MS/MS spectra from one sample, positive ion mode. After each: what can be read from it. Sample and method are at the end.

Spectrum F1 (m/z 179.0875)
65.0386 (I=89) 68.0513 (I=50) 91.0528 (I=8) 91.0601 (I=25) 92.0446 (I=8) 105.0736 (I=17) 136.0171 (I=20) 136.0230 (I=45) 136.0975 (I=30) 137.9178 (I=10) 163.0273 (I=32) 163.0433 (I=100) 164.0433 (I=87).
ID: Small ions: 65.0386 C5H5+. Retention time: 2322 s.

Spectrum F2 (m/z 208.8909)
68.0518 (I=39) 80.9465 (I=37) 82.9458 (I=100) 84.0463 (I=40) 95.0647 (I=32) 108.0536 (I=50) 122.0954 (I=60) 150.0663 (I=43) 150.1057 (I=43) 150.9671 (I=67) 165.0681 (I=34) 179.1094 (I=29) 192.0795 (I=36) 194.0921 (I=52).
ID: No confident match or formula. Retention time: 2315 s.

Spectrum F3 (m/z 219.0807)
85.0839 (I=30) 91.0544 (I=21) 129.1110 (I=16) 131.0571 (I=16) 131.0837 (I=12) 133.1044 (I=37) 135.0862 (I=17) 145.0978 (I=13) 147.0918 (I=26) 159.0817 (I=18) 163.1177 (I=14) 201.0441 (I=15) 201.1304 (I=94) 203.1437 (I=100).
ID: Small ions: 147.0918 C9H11N2+. Retention time: 2307 s.

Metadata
Source given for the study: vinegar
MS platform: Agilent 5977B,  TripleTOF5600
Material: commercial vinegar
Project: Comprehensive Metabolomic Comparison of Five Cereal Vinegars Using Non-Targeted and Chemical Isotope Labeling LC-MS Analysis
